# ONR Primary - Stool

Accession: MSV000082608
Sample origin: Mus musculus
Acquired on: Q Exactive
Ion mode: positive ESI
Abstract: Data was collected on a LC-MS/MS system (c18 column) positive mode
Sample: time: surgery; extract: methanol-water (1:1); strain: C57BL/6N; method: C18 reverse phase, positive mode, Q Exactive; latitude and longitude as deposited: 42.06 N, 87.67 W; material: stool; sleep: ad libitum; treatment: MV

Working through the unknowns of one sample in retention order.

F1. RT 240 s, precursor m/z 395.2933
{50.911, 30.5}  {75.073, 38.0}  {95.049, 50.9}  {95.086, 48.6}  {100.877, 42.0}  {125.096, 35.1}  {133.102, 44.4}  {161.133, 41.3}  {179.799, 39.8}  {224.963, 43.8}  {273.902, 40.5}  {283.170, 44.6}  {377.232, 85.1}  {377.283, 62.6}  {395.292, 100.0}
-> Losses from the precursor: H2O to 377.283. Ion formula probably C27H39O2+. This scan alone may not settle the call. Confidence 0.85.
Chance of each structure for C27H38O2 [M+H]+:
  CC(CC#CC(C)(C)O)C1CCC2C3CC=C4C=C(O)C=CC4(C)C3CCC12C 0.09
  C=C1CCC(O)CC1=CC=C1CCCC2(C)C(C(C)CC#CC(C)(C)O)=CCC12 0.06
  C=C1CCC(O)CC1=CC=C1CCCC2(C)C(C(C)CC#CC(C)C)=CC(O)C12 0.04
  C=C1CCC(O)CC1=CC=C1CCCC2(C)C(C(C)C=CC(O)C3CC3)=CCC12 0.03
  something else 0.78

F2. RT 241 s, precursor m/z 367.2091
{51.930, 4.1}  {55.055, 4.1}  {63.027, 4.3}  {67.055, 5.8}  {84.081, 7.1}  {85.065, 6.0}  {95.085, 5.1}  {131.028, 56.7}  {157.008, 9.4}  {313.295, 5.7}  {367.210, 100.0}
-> Small ions: 95.085 C7H11+, 85.065 C5H9O+, 84.081 C5H10N+, 67.055 C5H7+, 55.055 C4H7+. No confident formula. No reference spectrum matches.

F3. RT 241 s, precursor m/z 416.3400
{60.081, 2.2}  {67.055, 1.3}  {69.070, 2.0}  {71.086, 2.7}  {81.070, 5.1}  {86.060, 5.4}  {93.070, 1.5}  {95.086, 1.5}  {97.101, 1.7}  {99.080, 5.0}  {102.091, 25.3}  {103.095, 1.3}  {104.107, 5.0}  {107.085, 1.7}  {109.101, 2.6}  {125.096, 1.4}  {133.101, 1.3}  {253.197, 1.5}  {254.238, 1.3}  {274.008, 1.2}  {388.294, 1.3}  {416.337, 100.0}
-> Small ions: 109.101 C8H13+, 104.107 C5H14NO+, 102.091 C5H12NO+, 99.080 C6H11O+, 86.060 C4H8NO+, 81.070 C6H9+, 71.086 C5H11+, 60.081 C3H10N+. No confident formula. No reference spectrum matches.

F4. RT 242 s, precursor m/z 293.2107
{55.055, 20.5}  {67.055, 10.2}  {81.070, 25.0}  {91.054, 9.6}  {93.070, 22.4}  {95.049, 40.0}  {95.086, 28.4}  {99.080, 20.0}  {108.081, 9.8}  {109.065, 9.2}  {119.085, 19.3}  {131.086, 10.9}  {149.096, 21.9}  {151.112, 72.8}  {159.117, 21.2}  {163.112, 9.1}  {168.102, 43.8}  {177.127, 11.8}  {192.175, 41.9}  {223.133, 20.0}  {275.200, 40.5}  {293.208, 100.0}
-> Losses from the precursor: H2O to 275.200. Small ions: 159.117 C12H15+, 151.112 C10H15O+, 149.096 C10H13O+, 95.086 C7H11+, 95.049 C6H7O+, 93.070 C7H9+, 81.070 C6H9+, 55.055 C4H7+. No confident formula. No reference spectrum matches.

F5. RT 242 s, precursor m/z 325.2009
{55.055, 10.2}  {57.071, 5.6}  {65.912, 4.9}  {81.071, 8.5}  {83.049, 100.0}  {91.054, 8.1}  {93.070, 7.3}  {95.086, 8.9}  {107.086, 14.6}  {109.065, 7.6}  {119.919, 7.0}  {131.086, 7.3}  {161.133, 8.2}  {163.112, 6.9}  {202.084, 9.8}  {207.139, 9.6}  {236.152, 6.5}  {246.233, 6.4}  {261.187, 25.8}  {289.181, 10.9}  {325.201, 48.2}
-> Losses from the precursor: 2 H2O to 289.181. Fragment formulas: 107.086 C8H11+, 83.049 C5H7O+, 55.055 C4H7+. Ion formula probably C18H29O5+. Confidence 0.74.

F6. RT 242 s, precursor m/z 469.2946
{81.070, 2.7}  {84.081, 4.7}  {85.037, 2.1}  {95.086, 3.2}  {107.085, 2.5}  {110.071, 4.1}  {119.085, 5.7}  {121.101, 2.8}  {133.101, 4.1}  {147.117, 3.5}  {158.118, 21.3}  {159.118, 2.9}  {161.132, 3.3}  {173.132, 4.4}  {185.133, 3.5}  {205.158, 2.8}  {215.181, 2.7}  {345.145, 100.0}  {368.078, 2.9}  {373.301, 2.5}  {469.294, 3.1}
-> Ion formula probably C29H41O5+. Possibly formed in the source. Some main peaks are unassigned, so the spectrum may be mixed.

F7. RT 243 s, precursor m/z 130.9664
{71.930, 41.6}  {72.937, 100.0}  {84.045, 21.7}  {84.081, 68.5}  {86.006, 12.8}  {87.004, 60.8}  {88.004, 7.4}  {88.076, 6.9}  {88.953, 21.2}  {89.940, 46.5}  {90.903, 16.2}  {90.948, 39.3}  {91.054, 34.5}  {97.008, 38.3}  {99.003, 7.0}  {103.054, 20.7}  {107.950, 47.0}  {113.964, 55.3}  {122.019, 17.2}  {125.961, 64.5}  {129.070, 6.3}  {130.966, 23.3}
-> Likely inorganic or metal-containing ion. Confidence 0.80.

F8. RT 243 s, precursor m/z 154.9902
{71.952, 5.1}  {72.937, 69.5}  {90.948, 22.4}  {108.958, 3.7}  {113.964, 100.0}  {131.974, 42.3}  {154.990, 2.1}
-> Likely inorganic or metal-containing ion. Confidence 0.80.

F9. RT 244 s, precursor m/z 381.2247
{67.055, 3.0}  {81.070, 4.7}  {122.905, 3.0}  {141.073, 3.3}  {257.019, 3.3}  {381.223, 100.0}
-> Ion formula probably C19H34NaO6+. Another ion of the same compound would help confirm this.

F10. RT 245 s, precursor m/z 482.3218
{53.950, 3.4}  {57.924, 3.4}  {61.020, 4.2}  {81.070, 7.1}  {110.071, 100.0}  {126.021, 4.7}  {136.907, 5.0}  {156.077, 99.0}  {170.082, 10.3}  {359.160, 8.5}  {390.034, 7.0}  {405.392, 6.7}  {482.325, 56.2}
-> Small ions: 156.077 C6H10N3O2+, 110.071 C5H8N3+, 81.070 C6H9+. Ranked ion formulas (unconfirmed): C25H44N3O6+ (score 0.19, explains 51%). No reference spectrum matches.

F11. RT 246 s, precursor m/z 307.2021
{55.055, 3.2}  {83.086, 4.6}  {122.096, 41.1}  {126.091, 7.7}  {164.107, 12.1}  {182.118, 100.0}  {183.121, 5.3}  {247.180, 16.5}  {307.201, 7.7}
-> Losses from the precursor: C2H4O2 to 247.180. Main product ions: 247.180 C15H23N2O+, 182.118 C10H16NO2+, 122.096 C8H12N+. Ion formula probably C17H27N2O3+. Confidence 0.51.

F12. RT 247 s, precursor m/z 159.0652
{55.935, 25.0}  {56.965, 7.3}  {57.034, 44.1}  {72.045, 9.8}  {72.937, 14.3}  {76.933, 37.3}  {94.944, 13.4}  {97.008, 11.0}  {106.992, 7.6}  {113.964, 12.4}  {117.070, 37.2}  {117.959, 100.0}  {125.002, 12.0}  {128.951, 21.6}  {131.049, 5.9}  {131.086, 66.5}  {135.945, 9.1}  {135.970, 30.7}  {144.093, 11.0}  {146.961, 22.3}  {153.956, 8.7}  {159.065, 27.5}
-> Ion formula probably C7H11O4+. This scan alone may not settle the call.

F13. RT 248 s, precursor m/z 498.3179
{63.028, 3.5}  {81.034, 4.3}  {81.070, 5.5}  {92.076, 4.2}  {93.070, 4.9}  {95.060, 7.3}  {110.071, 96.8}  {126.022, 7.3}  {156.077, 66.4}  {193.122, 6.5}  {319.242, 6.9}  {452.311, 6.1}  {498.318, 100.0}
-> Small ions: 156.077 C6H10N3O2+, 110.071 C5H8N3+, 95.060 C5H7N2+, 93.070 C7H9+, 81.070 C6H9+. Ranked ion formulas (unconfirmed): C25H44N3O7+ (score 0.29, explains 91%). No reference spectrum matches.

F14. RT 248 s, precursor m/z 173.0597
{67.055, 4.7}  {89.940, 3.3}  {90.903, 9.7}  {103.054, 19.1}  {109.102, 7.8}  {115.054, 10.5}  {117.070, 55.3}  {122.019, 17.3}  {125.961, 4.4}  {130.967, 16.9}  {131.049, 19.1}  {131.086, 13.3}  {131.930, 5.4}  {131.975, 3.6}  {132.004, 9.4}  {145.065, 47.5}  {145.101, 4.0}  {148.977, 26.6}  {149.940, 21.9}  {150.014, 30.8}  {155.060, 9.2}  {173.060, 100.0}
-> Losses from the precursor: CO to 145.065, C2H2O to 131.049. Fragments: 145.065 C10H9O+, 131.049 C9H7O+, 117.070 C9H9+. Ion formula C11H9O2+; adduct and structure open.

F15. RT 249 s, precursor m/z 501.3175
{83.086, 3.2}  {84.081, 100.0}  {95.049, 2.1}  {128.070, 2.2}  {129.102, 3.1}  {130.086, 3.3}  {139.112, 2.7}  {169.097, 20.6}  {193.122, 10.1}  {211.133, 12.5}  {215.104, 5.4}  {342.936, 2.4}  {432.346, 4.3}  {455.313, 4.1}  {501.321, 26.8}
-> Small ions: 169.097 C8H13N2O2+, 84.081 C5H10N+. Ranked ion formulas (unconfirmed): C26H41N6O4+ (score 0.44, explains 91%). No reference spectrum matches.

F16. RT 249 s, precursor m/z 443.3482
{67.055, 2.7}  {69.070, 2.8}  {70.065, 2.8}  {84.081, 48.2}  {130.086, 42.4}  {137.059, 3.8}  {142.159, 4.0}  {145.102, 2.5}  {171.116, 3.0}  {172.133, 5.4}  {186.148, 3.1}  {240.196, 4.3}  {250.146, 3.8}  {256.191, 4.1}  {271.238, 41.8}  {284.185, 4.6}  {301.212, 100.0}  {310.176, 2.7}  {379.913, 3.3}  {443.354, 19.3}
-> Fragment formulas: 301.212 C15H29N2O4+, 271.238 C15H31N2O2+, 130.086 C6H12NO2+, 84.081 C5H10N+. C24H47N2O5+; most likely C24H46N2O5 as [M+H]+. No structure assigned. Class: Carboxylic acids and derivatives. Confidence 0.81.

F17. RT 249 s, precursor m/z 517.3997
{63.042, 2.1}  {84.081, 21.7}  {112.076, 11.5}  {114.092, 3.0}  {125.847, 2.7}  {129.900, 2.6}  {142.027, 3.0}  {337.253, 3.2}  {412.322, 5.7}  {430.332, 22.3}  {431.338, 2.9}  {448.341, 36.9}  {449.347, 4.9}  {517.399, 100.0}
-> Ion formula probably C31H53N2O4+. Possibly formed in the source. Confidence 0.65.

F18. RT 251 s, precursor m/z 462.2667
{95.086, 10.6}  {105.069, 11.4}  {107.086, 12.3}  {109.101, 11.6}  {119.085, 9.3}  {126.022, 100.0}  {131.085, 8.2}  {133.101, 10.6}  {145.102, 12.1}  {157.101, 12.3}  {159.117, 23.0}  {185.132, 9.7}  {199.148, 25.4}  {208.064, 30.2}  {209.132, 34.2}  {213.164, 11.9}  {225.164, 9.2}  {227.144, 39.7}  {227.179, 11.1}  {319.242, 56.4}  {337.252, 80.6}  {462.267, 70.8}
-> Peaks explained: 337.252 C24H33O+, 319.242 C24H31+, 227.144 C16H19O+, 126.022 C2H8NO3S+. Ion formula probably C26H40NO4S+. Confidence 0.64.

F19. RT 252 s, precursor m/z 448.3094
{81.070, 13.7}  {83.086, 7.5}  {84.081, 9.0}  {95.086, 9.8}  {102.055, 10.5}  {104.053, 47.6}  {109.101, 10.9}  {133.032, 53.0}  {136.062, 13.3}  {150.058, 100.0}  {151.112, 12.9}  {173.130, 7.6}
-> Small ions: 151.112 C10H15O+, 136.062 C5H6N5+, 109.101 C8H13+, 102.055 C4H8NO2+, 95.086 C7H11+, 84.081 C5H10N+, 83.086 C6H11+, 81.070 C6H9+. Ranked ion formulas (unconfirmed): C23H46NO5S+ (score 0.28, explains 88%). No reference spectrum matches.

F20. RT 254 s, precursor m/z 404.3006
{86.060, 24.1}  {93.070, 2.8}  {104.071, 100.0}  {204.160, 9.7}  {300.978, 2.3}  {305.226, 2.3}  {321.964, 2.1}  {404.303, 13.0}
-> Tentatively the lipid CAR 14:0;O2 (C21H41NO6, [M+H]+). This scan alone may not settle the call. Confidence 0.52.

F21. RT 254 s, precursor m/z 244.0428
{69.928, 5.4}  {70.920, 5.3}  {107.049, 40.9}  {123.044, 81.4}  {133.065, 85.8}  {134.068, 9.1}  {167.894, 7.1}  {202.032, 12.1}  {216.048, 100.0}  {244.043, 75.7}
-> Losses from the precursor: CO to 216.048, C2H2O to 202.032. Ion formula probably C13H10NO2S+. Confidence 0.78.

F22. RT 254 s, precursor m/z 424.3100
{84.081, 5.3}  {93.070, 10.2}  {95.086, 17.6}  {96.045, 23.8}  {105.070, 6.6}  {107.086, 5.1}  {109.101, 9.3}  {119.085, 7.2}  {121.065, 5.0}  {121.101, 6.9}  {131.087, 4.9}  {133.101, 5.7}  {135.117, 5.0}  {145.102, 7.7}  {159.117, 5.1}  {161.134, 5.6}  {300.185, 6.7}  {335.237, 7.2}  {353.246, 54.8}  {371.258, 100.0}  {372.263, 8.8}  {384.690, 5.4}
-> Small ions: 133.101 C10H13+, 121.101 C9H13+, 119.085 C9H11+, 109.101 C8H13+, 105.070 C8H9+, 96.045 C5H6NO+, 95.086 C7H11+, 93.070 C7H9+. No confident formula. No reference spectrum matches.
